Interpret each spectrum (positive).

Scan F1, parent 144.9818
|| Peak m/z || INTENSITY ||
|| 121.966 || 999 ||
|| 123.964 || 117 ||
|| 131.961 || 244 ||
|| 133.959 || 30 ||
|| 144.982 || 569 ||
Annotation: Reads as inorganic or metal-containing ion. (p = 0.80). RT 10.5 min.

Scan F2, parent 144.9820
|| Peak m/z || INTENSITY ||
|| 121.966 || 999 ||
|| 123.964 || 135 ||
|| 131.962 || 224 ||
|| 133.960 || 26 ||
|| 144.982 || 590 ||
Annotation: Reads as inorganic or metal-containing ion. (p = 0.80). RT 10.7 min.

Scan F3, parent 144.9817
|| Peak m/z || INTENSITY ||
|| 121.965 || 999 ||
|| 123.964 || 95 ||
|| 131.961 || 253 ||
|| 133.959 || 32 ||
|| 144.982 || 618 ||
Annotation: Reads as inorganic or metal-containing ion. (p = 0.80). RT 10.7 min.

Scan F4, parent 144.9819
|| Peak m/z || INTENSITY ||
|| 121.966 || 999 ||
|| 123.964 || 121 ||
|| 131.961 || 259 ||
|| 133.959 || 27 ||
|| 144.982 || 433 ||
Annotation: Reads as inorganic or metal-containing ion. (p = 0.80). RT 10.6 min.

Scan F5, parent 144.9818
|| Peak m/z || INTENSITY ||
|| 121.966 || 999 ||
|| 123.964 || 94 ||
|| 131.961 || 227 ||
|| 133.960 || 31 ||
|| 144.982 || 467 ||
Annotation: Reads as inorganic or metal-containing ion. (p = 0.80). RT 10.5 min.

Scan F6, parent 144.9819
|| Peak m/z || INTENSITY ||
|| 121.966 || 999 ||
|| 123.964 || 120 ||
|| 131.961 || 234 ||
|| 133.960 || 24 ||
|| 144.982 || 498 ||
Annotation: Reads as inorganic or metal-containing ion. (p = 0.80). RT 10.5 min.

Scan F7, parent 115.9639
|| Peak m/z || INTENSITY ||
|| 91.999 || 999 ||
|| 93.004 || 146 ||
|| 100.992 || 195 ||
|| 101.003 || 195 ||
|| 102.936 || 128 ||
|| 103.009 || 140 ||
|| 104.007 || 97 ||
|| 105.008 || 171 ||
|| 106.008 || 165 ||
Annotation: Reads as inorganic or metal-containing ion. A better scan would help confirm this. (p = 0.70). RT 10.5 min.

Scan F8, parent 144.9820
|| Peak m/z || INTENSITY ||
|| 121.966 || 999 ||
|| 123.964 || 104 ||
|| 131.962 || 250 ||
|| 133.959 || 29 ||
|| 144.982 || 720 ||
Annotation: Reads as inorganic or metal-containing ion. (p = 0.80). RT 10.6 min.

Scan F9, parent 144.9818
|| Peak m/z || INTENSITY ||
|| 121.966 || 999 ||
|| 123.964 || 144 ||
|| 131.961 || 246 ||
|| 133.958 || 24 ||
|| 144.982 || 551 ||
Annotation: Reads as inorganic or metal-containing ion. (p = 0.80). RT 10.6 min.

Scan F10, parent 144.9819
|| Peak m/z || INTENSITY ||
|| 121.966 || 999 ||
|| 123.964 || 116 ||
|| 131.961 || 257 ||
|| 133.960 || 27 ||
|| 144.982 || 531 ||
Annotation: Reads as inorganic or metal-containing ion. (p = 0.80). RT 10.7 min.

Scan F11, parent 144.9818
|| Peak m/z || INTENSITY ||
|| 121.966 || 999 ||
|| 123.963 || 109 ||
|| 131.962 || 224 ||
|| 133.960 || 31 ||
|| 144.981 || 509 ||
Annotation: Reads as inorganic or metal-containing ion. (p = 0.80). RT 10.5 min.

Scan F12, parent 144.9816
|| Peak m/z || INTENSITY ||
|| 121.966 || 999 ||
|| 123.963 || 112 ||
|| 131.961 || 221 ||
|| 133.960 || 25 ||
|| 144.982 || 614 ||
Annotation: Reads as inorganic or metal-containing ion. (p = 0.80). RT 10.6 min.

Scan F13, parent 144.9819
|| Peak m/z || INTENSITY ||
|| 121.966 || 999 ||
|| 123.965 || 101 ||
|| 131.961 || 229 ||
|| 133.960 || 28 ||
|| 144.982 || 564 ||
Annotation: Reads as inorganic or metal-containing ion. (p = 0.80). RT 10.6 min.

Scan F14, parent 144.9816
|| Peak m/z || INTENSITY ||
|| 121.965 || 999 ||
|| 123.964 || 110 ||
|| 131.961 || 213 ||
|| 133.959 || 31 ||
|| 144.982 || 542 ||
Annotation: Reads as inorganic or metal-containing ion. (p = 0.80). RT 10.6 min.

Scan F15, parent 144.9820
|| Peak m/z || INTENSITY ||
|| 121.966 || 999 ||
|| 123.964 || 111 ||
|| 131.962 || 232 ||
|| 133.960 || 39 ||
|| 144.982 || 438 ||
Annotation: Reads as inorganic or metal-containing ion. (p = 0.80). RT 10.6 min.

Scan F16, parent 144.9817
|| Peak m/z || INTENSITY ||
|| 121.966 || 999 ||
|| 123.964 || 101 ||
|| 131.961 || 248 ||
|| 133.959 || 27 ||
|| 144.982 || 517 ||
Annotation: Reads as inorganic or metal-containing ion. (p = 0.80). RT 10.7 min.

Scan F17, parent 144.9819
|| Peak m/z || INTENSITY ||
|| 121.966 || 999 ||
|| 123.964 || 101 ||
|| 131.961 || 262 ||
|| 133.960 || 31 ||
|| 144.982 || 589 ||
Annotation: Reads as inorganic or metal-containing ion. (p = 0.80). RT 10.5 min.

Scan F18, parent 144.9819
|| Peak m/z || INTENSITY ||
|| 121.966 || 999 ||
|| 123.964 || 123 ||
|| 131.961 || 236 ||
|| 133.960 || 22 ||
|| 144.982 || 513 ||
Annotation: Reads as inorganic or metal-containing ion. (p = 0.80). RT 10.6 min.

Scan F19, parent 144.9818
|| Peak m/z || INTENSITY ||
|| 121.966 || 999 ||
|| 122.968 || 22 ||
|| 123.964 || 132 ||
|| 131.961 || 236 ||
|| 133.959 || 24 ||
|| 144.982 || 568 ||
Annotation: Reads as inorganic or metal-containing ion. (p = 0.80). RT 10.5 min.

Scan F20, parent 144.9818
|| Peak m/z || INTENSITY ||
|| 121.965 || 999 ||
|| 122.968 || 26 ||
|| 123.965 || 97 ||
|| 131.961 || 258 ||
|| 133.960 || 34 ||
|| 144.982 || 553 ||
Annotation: Reads as inorganic or metal-containing ion. (p = 0.80). RT 10.5 min.

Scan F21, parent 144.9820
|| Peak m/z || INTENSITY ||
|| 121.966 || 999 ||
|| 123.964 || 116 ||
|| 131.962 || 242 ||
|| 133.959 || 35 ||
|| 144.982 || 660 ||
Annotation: Reads as inorganic or metal-containing ion. (p = 0.80). RT 10.6 min.

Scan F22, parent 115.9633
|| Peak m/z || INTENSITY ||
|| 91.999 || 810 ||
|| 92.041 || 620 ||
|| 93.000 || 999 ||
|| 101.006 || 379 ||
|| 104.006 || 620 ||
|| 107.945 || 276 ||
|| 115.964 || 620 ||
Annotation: Reads as inorganic or metal-containing ion. A better scan would help confirm this. (p = 0.72). RT 10.5 min.

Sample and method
Organism or sample type: Citrus sinensis
Acquired on: maXis 4G
Strain: Valencia orange
Extract: ethanol
Material: leaf
Study: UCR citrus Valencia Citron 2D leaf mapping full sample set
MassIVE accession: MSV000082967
